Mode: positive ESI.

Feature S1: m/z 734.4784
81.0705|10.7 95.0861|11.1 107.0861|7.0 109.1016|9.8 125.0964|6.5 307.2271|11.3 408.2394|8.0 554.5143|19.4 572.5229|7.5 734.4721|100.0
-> By mass alone: 125.0964 C8H13O+, 109.1016 C8H13+, 107.0861 C8H11+, 95.0861 C7H11+, 81.0705 C6H9+. Eluted at 607 s.

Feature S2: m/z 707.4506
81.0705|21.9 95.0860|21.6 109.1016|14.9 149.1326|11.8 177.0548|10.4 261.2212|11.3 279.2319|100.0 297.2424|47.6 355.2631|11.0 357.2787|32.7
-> Formula candidates: C43H63O8+ 0.41; C36H68O11P+ 0.21. By mass alone: 149.1326 C11H17+, 109.1016 C8H13+, 95.0860 C7H11+, 81.0705 C6H9+. Eluted at 608 s.

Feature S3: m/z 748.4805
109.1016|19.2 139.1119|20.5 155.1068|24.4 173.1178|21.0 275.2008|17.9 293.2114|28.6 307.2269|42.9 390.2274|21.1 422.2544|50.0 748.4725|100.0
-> Formula candidates: C45H66NO8+ 0.11. By mass alone: 173.1178 C9H17O3+, 109.1016 C8H13+. Eluted at 612 s.

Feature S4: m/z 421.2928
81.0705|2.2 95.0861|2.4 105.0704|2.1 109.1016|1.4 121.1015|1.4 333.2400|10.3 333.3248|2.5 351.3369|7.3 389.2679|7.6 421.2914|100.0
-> Neutral losses: CH4O to 389.2679. By mass alone: 121.1015 C9H13+, 109.1016 C8H13+, 105.0704 C8H9+, 95.0861 C7H11+, 81.0705 C6H9+. Eluted at 620 s.

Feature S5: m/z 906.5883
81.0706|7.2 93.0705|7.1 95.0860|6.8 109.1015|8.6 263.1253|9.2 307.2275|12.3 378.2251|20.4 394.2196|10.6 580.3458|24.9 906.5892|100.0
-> By mass alone: 109.1015 C8H13+, 95.0860 C7H11+, 93.0705 C7H9+, 81.0706 C6H9+. Eluted at 623 s.

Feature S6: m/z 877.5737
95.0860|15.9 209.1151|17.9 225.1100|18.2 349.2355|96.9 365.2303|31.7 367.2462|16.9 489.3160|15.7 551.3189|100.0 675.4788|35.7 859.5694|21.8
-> By mass alone: 95.0860 C7H11+. Eluted at 628 s.

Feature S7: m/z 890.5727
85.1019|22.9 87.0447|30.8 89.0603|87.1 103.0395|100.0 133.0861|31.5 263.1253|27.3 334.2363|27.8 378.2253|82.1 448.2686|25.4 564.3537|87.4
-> By mass alone: 103.0395 C4H7O3+, 89.0603 C4H9O2+, 87.0447 C4H7O2+, 85.1019 C6H13+. Eluted at 632 s.

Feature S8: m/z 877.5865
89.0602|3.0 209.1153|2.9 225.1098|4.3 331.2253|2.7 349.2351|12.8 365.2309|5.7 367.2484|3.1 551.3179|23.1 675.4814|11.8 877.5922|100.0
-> By mass alone: 89.0602 C4H9O2+. Eluted at 632 s.

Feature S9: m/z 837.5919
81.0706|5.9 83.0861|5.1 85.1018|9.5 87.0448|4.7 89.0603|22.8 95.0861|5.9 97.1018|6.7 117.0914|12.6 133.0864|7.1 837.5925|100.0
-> Likely formula C42H86O14 ([M+Na]+, ion C42H86NaO14+). This ion alone may not settle the call. (p = 0.83). Eluted at 637 s.
Annotated peaks: m/z 81.0706 C6H9+; m/z 83.0861 C6H11+; m/z 85.1018 C6H13+; m/z 87.0448 C4H7O2+; m/z 89.0603 C4H9O2+; m/z 95.0861 C7H11+; m/z 97.1018 C7H13+; m/z 117.0914 C6H13O2+; m/z 133.0864 C6H13O3+; m/z 837.5925 precursor

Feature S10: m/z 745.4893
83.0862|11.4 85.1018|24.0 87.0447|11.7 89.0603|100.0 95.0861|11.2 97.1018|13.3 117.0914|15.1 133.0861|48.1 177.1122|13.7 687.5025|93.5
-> By mass alone: 117.0914 C6H13O2+, 97.1018 C7H13+, 95.0861 C7H11+, 89.0603 C4H9O2+, 87.0447 C4H7O2+, 85.1018 C6H13+, 83.0862 C6H11+. Eluted at 638 s.

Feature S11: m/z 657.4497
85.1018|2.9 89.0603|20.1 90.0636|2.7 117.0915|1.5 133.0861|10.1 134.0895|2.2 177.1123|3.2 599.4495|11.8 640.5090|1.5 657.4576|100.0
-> By mass alone: 117.0915 C6H13O2+, 89.0603 C4H9O2+, 85.1018 C6H13+. Eluted at 638 s.

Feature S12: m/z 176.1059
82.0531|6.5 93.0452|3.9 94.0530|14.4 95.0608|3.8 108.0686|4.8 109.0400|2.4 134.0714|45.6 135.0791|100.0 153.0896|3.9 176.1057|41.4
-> Best ion formula, uncertain: C11H14NO+. This scan alone may not settle the call. Eluted at 655 s.

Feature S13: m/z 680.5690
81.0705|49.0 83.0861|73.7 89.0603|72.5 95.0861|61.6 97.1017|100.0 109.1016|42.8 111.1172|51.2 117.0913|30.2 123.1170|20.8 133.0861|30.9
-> Best ion formula, uncertain: C37H78NO9+. This ion alone may not settle the call. (p = 0.51). Eluted at 664 s.
Annotated peaks: m/z 81.0705 C6H9+; m/z 83.0861 C6H11+; m/z 95.0861 C7H11+; m/z 97.1017 C7H13+; m/z 109.1016 C8H13+; m/z 111.1172 C8H15+; m/z 117.0913 C6H13O2+; m/z 123.1170 C9H15+

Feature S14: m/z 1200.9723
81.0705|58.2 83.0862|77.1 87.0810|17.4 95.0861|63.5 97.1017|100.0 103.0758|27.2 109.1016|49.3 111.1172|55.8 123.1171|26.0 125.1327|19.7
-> By mass alone: 125.1327 C9H17+, 123.1171 C9H15+, 111.1172 C8H15+, 109.1016 C8H13+, 103.0758 C5H11O2+, 97.1017 C7H13+, 95.0861 C7H11+, 87.0810 C5H11O+, 83.0862 C6H11+, 81.0705 C6H9+. Eluted at 664 s.

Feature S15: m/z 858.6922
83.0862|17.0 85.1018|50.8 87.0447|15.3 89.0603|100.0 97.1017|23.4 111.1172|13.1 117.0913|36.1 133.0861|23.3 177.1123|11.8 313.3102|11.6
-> Likely formula C45H92O13 ([M+NH4]+, ion C45H96NO13+). (p = 0.83). Eluted at 673 s.
Annotated peaks: m/z 83.0862 C6H11+; m/z 85.1018 C6H13+; m/z 87.0447 C4H7O2+; m/z 97.1017 C7H13+; m/z 111.1172 C8H15+; m/z 117.0913 C6H13O2+; m/z 313.3102 C20H41O2+

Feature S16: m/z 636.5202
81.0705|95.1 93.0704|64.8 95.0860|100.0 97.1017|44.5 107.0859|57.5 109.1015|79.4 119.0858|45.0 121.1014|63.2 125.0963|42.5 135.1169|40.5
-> Formula candidates: C38H70NO6+ 0.85. Top candidate: [M+NH4]+ of C38H66O6. Under C38H70NO6+: fragment formulas: 135.1169 C10H15+, 125.0963 C8H13O+, 121.1014 C9H13+, 119.0858 C9H11+, 109.1015 C8H13+, 107.0859 C8H11+, 97.1017 C7H13+, 95.0860 C7H11+, 93.0704 C7H9+, 81.0705 C6H9+. Eluted at 675 s.

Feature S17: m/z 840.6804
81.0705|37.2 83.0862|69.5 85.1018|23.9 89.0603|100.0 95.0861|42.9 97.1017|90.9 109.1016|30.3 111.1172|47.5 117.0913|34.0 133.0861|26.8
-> By mass alone: 117.0913 C6H13O2+, 111.1172 C8H15+, 109.1016 C8H13+, 97.1017 C7H13+, 95.0861 C7H11+, 89.0603 C4H9O2+, 85.1018 C6H13+, 83.0862 C6H11+, 81.0705 C6H9+. Eluted at 678 s.

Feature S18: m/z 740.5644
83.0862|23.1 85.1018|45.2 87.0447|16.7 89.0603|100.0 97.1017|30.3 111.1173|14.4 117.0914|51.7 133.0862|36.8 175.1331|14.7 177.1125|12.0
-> Probably HexCer 34:0;O3, C40H79NO9, as [M+Na]+. This ion alone may not settle the call. (p = 0.80). Eluted at 680 s.
Annotated peaks: m/z 83.0862 C6H11+; m/z 85.1018 C6H13+; m/z 87.0447 C4H7O2+; m/z 97.1017 C7H13+; m/z 111.1173 C8H15+; m/z 117.0914 C6H13O2+; m/z 175.1331 C9H19O3+

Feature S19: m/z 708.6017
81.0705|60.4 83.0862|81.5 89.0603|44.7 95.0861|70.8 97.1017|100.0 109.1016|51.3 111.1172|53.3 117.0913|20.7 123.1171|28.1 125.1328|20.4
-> By mass alone: 125.1328 C9H17+, 123.1171 C9H15+, 117.0913 C6H13O2+, 111.1172 C8H15+, 109.1016 C8H13+, 97.1017 C7H13+, 95.0861 C7H11+, 89.0603 C4H9O2+, 83.0862 C6H11+, 81.0705 C6H9+. Eluted at 687 s.

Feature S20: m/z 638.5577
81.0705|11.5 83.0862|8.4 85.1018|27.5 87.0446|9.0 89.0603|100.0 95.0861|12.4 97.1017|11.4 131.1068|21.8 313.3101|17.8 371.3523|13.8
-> Likely formula C35H72O8 ([M+NH4]+, ion C35H76NO8+). Class: Organooxygen compounds. (p = 0.89). Eluted at 687 s.
Annotated peaks: m/z 81.0705 C6H9+; m/z 83.0862 C6H11+; m/z 85.1018 C6H13+; m/z 87.0446 C4H7O2+; m/z 95.0861 C7H11+; m/z 97.1017 C7H13+; m/z 131.1068 C7H15O2+; m/z 313.3101 C20H41O2+

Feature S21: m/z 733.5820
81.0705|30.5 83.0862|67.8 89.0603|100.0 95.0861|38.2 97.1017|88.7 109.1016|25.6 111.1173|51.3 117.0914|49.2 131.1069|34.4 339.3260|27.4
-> Formula candidates: C41H81O10+ 0.84. Top candidate: [M+H]+ of C41H80O10. Under C41H81O10+: main product ions: 339.3260 C22H43O2+, 131.1069 C7H15O2+, 117.0914 C6H13O2+, 111.1173 C8H15+, 109.1016 C8H13+, 97.1017 C7H13+, 95.0861 C7H11+, 83.0862 C6H11+, 81.0705 C6H9+. Eluted at 688 s.

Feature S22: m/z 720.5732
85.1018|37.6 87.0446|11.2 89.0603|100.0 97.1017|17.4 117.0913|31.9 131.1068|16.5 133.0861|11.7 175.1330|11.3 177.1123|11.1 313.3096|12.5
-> By mass alone: 117.0913 C6H13O2+, 97.1017 C7H13+, 89.0603 C4H9O2+, 87.0446 C4H7O2+, 85.1018 C6H13+. Eluted at 699 s.

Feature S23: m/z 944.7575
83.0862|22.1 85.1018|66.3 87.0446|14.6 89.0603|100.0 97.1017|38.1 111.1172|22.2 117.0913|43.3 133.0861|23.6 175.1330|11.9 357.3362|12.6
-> By mass alone: 117.0913 C6H13O2+, 111.1172 C8H15+, 97.1017 C7H13+, 89.0603 C4H9O2+, 87.0446 C4H7O2+, 85.1018 C6H13+, 83.0862 C6H11+. Eluted at 718 s.

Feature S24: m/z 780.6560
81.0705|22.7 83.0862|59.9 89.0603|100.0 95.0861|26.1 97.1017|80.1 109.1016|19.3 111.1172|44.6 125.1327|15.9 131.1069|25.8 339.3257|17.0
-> Best ion formula, uncertain: C43H90NO10+. (p = 0.50). Eluted at 721 s.
Annotated peaks: m/z 81.0705 C6H9+; m/z 83.0862 C6H11+; m/z 95.0861 C7H11+; m/z 97.1017 C7H13+; m/z 109.1016 C8H13+; m/z 111.1172 C8H15+; m/z 125.1327 C9H17+; m/z 131.1069 C7H15O2+; m/z 339.3257 C22H43O2+

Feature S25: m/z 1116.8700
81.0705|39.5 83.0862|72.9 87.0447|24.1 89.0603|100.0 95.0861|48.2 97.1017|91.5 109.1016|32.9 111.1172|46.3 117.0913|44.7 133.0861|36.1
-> By mass alone: 117.0913 C6H13O2+, 111.1172 C8H15+, 109.1016 C8H13+, 97.1017 C7H13+, 95.0861 C7H11+, 89.0603 C4H9O2+, 87.0447 C4H7O2+, 83.0862 C6H11+, 81.0705 C6H9+. Eluted at 723 s.

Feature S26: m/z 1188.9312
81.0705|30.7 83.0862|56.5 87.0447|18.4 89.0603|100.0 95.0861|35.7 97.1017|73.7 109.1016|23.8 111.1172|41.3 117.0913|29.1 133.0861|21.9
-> By mass alone: 117.0913 C6H13O2+, 111.1172 C8H15+, 109.1016 C8H13+, 97.1017 C7H13+, 95.0861 C7H11+, 89.0603 C4H9O2+, 87.0447 C4H7O2+, 83.0862 C6H11+, 81.0705 C6H9+. Eluted at 768 s.

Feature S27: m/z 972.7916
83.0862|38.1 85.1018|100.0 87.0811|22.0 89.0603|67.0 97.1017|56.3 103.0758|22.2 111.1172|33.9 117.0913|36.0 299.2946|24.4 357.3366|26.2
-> By mass alone: 117.0913 C6H13O2+, 111.1172 C8H15+, 103.0758 C5H11O2+, 97.1017 C7H13+, 89.0603 C4H9O2+, 87.0811 C5H11O+, 85.1018 C6H13+, 83.0862 C6H11+. Eluted at 773 s.

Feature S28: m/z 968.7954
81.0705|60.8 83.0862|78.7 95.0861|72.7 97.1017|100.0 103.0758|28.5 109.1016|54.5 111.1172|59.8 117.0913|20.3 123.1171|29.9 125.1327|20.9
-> By mass alone: 125.1327 C9H17+, 123.1171 C9H15+, 117.0913 C6H13O2+, 111.1172 C8H15+, 109.1016 C8H13+, 103.0758 C5H11O2+, 97.1017 C7H13+, 95.0861 C7H11+, 83.0862 C6H11+, 81.0705 C6H9+. Eluted at 821 s.

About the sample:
Organism: Mus musculus
Mass spectrometer: Q Exactive
Preparation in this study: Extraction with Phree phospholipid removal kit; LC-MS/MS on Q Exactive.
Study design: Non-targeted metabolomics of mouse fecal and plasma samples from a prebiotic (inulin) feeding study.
Extract: Phree phospholipid removal kit
Material: feces
Treatment: inulin prebiotic
Study: Plasma and Fecal Samples
Keywords: metabolomics, plasma
Accession: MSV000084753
